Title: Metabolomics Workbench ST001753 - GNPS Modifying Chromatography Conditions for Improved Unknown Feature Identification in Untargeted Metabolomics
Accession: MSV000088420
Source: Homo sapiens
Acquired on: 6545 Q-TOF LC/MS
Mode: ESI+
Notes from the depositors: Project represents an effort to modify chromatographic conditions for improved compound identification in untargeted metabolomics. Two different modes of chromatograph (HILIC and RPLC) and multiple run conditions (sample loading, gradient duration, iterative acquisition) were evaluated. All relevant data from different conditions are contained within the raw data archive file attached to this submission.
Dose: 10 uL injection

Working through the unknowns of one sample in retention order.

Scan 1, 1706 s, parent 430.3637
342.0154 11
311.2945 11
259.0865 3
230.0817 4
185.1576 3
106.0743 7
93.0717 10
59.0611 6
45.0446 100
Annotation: Tentative formulas, best first: C23H48N3O4+ (45% of fragment height). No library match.

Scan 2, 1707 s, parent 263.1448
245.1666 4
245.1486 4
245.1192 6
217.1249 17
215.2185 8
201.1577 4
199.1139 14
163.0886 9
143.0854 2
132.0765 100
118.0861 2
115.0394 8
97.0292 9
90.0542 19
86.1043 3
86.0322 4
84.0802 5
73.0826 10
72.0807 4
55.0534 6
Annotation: Ion formula probably C8H19N6O4+. A better scan would help confirm this. (p = 0.76).
Annotated peaks: 132.0765 C4H10N3O2+; 90.0542 C3H8NO2+; 84.0802 C5H10N+; 55.0534 C4H7+

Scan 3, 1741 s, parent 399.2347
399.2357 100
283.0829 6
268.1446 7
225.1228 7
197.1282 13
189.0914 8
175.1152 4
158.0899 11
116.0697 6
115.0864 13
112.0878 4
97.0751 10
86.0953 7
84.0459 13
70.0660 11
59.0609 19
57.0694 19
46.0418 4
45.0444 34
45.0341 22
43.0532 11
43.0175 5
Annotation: Ion formula probably C17H31N6O5+. (p = 0.59).
Annotated peaks: 399.2357 C17H31N6O5+ precursor; 268.1446 C16H18N3O+; 225.1228 C11H17N2O3+; 197.1282 C10H17N2O2+; 189.0914 C12H13O2+; 116.0697 C5H10NO2+; 115.0864 C5H11N2O+; 97.0751 C5H9N2+; 70.0660 C4H8N+; 59.0609 C2H7N2+; 57.0694 C4H9+; 45.0341 C2H5O+; 43.0532 C3H7+; 43.0175 C2H3O+
Chance of each structure for C17H30N6O5 [M+H]+: 10% Pyroglutamylisoleucylarginine, CCC(C)C(NC(=O)C1CCC(=O)N1)C(=O)NC(CCCN=C(N)N)C(=O)O; 9% CC(C)CC(NC(=O)C1CCC(=O)N1)C(=O)NC(CCCN=C(N)N)C(=O)O; 81% something else

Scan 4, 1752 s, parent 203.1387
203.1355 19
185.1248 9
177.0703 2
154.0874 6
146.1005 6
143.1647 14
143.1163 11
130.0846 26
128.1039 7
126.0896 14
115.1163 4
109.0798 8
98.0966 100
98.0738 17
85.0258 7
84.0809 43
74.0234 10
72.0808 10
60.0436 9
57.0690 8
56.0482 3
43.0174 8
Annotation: Ion C9H19N2O3+, likely [M+H]+ of C9H18N2O3; structure open. (p = 0.84).
Annotated peaks: 98.0966 C6H12N+; 84.0809 C5H10N+; 74.0234 C2H4NO2+; 72.0808 C4H10N+; 60.0436 C2H6NO+; 57.0690 C4H9+; 43.0174 C2H3O+
Chance of each structure for C9H18N2O3 [M+H]+: 25% N2-acetyl,N6-methyllysine, CNCCCCC(NC(C)=O)C(=O)O; 3% N(alpha)-acetyl-lysine methyl ester, COC(=O)C(CCCCN)NC(C)=O; 3% 2-acetamido-7-aminoheptanoic acid, CC(=O)NC(CCCCCN)C(=O)O (in silico); 69% something else

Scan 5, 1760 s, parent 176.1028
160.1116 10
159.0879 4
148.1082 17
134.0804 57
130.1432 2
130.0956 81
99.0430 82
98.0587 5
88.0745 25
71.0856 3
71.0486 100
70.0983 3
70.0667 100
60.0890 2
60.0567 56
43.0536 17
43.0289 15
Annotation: Ion C6H14N3O3+, likely [M+H]+ of C6H13N3O3; structure open. (p = 0.96).
Annotated peaks: 148.1082 C5H14N3O2+ (CO lost); 134.0804 C5H12NO3+ (CH2N2 lost); 71.0486 C4H7O+; 43.0536 C3H7+
Chance of each structure for C6H13N3O3 [M+H]+: 36% 5-Guanidino-2-hydroxypentanoic acid, N=C(N)NCCCC(O)C(=O)O; 64% something else

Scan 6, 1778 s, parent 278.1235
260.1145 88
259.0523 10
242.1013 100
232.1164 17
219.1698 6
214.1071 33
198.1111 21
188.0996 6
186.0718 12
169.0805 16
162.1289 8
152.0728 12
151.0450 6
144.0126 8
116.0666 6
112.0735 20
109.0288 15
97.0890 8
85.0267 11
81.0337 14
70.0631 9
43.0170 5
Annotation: Ion C11H20NO7+, likely [M+H]+ of C11H19NO7; structure open.

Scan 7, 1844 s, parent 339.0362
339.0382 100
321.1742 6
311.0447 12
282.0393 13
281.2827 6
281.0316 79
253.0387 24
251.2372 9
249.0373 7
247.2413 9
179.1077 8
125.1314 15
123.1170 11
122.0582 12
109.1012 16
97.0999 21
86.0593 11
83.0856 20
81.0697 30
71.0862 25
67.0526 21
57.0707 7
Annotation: By mass alone: 123.1170 C9H15+, 109.1012 C8H13+, 86.0593 C4H8NO+, 83.0856 C6H11+, 81.0697 C6H9+. No confident formula. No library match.

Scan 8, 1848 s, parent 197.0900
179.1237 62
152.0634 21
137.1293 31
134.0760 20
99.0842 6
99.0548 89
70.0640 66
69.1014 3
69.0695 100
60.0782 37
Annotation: Ion formula C7H14N2NaO3+; adduct and structure open. A better scan would help confirm this.

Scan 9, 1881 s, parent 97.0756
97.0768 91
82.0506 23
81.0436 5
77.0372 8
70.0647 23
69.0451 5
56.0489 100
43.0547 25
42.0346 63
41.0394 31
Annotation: Ion formula C5H9N2+; adduct and structure open. A better scan would help confirm this. (p = 0.98).
Annotated peaks: 97.0768 C5H9N2+ precursor; 81.0436 C4H5N2+ (CH4 lost); 70.0647 C4H8N+ (HCN lost); 69.0451 C3H5N2+ (C2H4 lost); 56.0489 C3H6N+ (C2H3N lost); 43.0547 C3H7+ (C2H2N2 lost); 42.0346 C2H4N+ (C3H5N lost); 41.0394 C3H5+ (C2H4N2 lost)

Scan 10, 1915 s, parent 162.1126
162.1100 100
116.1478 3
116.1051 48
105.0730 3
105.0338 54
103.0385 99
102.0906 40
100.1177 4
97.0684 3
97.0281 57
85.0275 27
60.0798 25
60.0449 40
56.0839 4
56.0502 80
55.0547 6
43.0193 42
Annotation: Losses from the precursor: C3H9N to 103.0385, C2H4O2 to 102.0906. By mass alone: 103.0385 C4H7O3+, 60.0449 C2H6NO+, 55.0547 C4H7+. No confident formula. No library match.

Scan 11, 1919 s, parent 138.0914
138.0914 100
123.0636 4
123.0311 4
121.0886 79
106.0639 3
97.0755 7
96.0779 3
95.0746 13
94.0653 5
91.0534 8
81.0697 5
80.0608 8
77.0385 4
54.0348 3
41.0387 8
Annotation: Ion C8H12NO+, likely [M+H]+ of C8H11NO; structure open. (p = 0.71).
Annotated peaks: 138.0914 C8H12NO+ precursor; 121.0886 C8H11N+•; 94.0653 C6H8N+ (C2H4O lost); 91.0534 C7H7+ (CH5NO lost); 81.0697 C6H9+ (C2H3NO lost); 77.0385 C6H5+ (C2H7NO lost); 41.0387 C3H5+ (C5H7NO lost)
Chance of each structure: 25% 2,4,6-Trimethylpyridine 1-oxide, Cc1cc(C)[n+]([O-])c(C)c1 as [M+H]+; 13% 1-hydroxy-2,4,5-trimethylpyridin-1-ium, Cc1cc(C)[n+](O)cc1C as [M]+; 9% 1-hydroxy-2,3,6-trimethylpyridin-1-ium, Cc1ccc(C)[n+](O)c1C as [M]+; 7% 1-hydroxy-2,3,4-trimethylpyridin-1-ium, Cc1cc[n+](O)c(C)c1C as [M]+; 4% 2,3,5-trimethyl-1-oxidopyridin-1-ium, Cc1cc(C)c(C)[n+]([O-])c1 as [M+H]+; 42% something else

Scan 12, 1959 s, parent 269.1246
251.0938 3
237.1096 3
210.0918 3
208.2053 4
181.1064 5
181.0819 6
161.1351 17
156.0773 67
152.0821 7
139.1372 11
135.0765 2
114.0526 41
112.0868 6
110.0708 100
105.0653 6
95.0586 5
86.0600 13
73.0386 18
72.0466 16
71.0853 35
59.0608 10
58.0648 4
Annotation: Tentatively N-Acetyl-L-carnosine, CC(=O)NCCC(=O)NC(Cc1cnc[nH]1)C(=O)O or a related isomer (C11H16N4O4, [M+H]+). (p = 0.58).
Annotated peaks: 156.0773 C6H10N3O2+; 152.0821 C7H10N3O+; 112.0868 C5H10N3+; 110.0708 C5H8N3+; 105.0653 C3H9N2O2+; 86.0600 C4H8NO+; 73.0386 C2H5N2O+; 71.0853 C5H11+; 59.0608 C2H7N2+
Chance of each structure for C11H16N4O4 [M+H]+: 43% N-Acetyl-L-carnosine, CC(=O)NCCC(=O)NC(Cc1cnc[nH]1)C(=O)O; 8% Hydroxyprolyl-Histidine, O=C(O)C(Cc1cnc[nH]1)NC(=O)C1CC(O)CN1; 5% CC(=O)N(C)CC(=O)NC(Cc1cnc[nH]1)C(=O)O; 44% something else

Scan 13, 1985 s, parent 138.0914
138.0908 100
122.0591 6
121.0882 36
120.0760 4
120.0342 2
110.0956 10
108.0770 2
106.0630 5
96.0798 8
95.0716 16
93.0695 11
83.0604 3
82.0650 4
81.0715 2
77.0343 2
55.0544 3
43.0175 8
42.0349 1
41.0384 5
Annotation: Ion C8H12NO+, likely [M+H]+ of C8H11NO; structure open. (p = 0.72).
Annotated peaks: 138.0908 C8H12NO+ precursor; 122.0591 C7H8NO+ (CH4 lost); 121.0882 C8H11N+•; 110.0956 C7H12N+ (CO lost); 96.0798 C6H10N+ (C2H2O lost); 93.0695 C7H9+ (CH3NO lost); 82.0650 C5H8N+ (C3H4O lost); 55.0544 C4H7+ (C4H5NO lost); 43.0175 C2H3O+ (C6H9N lost); 41.0384 C3H5+ (C5H7NO lost)
Chance of each structure: 25% 2,4,6-Trimethylpyridine 1-oxide, Cc1cc(C)[n+]([O-])c(C)c1 as [M+H]+; 13% 1-hydroxy-2,4,5-trimethylpyridin-1-ium, Cc1cc(C)[n+](O)cc1C as [M]+; 9% 1-hydroxy-2,3,6-trimethylpyridin-1-ium, Cc1ccc(C)[n+](O)c1C as [M]+; 7% 1-hydroxy-2,3,4-trimethylpyridin-1-ium, Cc1cc[n+](O)c(C)c1C as [M]+; 4% 2,3,5-trimethyl-1-oxidopyridin-1-ium, Cc1cc(C)c(C)[n+]([O-])c1 as [M+H]+; 42% something else

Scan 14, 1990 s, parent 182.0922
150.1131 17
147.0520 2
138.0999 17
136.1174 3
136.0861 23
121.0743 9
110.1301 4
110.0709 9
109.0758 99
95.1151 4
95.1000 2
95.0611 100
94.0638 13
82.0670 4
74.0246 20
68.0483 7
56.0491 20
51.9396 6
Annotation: Ion C8H12N3O2+, likely [M+H]+ of C8H11N3O2; structure open. A better scan would help confirm this. (p = 0.89).
Annotated peaks: 136.0861 C7H10N3+ (CH2O2 lost); 110.0709 C5H8N3+ (C3H4O2 lost); 109.0758 C6H9N2+ (C2H3NO2 lost); 95.0611 C5H7N2+ (C3H5NO2 lost); 74.0246 C2H4NO2+; 56.0491 C3H6N+

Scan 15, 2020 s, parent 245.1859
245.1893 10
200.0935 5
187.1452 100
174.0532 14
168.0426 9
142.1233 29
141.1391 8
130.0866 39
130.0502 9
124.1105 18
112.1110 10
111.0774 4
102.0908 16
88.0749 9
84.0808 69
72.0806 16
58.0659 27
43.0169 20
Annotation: By mass alone: 141.1391 C8H17N2+, 130.0866 C6H12NO2+, 130.0502 C5H8NO3+, 88.0749 C4H10NO+, 84.0808 C5H10N+, 72.0806 C4H10N+. No confident formula. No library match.

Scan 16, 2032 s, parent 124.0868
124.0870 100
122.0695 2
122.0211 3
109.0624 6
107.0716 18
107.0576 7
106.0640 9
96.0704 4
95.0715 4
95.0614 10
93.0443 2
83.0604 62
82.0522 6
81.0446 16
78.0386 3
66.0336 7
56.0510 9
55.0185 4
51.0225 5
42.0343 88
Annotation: Ion formula C6H10N3+; adduct and structure open. A better scan would help confirm this. (p = 0.98).
Annotated peaks: 124.0870 C6H10N3+ precursor; 83.0604 C4H7N2+ (C2H3N lost); 81.0446 C4H5N2+ (C2H5N lost); 66.0336 C4H4N+ (C2H6N2 lost); 51.0225 C4H3+ (C2H7N3 lost); 42.0343 C2H4N+ (C4H6N2 lost)

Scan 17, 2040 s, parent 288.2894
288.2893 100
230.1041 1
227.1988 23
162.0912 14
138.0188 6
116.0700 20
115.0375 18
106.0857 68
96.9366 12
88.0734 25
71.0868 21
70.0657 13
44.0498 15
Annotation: Ion formula C17H38NO2+; adduct and structure open.

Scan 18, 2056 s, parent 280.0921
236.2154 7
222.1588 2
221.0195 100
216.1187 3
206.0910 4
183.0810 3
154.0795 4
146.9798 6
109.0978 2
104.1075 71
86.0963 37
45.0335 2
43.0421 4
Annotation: Glycero-3-phosphocholine, C[N+](C)(C)CCOP(=O)([O-])OCC(O)CO; C8H20NO6P, [M+Na]+. No standard was run. Class: Glycerophospholipids. (p = 0.96).
Annotated peaks: 206.0910 C6H18NNaO3P+ (C2H2O3 lost); 104.1075 C5H14NO+ choline; 86.0963 C5H12N+
Chance of each structure for C8H20NO6P [M+Na]+: 96% Glycero-3-phosphocholine, C[N+](C)(C)CCOP(=O)([O-])OCC(O)CO; 4% something else

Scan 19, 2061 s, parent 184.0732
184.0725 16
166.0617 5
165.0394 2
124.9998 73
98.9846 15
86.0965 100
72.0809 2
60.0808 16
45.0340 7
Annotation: Ion formula C5H15NO4P+; adduct and structure open. (p = 1.00).
Annotated peaks: 184.0725 C5H15NO4P+ precursor; 166.0617 C5H13NO3P+ (H2O lost); 124.9998 C2H6O4P+ (C3H9N lost); 98.9846 H4O4P+ (C5H11N lost); 86.0965 C5H12N+ (H3PO4 lost); 60.0808 C3H10N+; 45.0340 C2H5O+
Chance of each structure for C5H14NO4P [M]+: 48% Phosphocholine, C[N+](C)(C)CCOP(=O)([O-])O; 52% something else

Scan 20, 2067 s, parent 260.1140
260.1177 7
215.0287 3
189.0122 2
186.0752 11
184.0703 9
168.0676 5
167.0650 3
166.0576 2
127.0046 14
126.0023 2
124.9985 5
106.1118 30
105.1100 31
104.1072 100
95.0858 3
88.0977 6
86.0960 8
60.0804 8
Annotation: By mass alone: 104.1072 C5H14NO+, 86.0960 C5H12N+, 60.0804 C3H10N+. No confident formula. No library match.

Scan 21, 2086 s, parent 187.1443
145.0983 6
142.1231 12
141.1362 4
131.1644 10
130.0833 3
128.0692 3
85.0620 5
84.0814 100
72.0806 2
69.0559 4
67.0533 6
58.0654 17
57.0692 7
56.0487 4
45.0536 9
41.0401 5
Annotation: Ion formula probably C9H19N2O2+. The call may need more than this one scan. (p = 0.84).
Annotated peaks: 142.1231 C8H16NO+ (CH3NO lost); 84.0814 C5H10N+; 67.0533 C5H7+; 58.0654 C3H8N+; 57.0692 C4H9+; 56.0487 C3H6N+

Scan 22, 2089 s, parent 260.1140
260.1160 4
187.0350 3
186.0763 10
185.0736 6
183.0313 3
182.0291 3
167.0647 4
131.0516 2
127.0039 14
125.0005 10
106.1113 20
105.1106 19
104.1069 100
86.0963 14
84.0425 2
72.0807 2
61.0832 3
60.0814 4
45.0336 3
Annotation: By mass alone: 104.1069 C5H14NO+, 86.0963 C5H12N+. Tentative formulas, best first: C12H22NOS2+ (40% of fragment height). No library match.
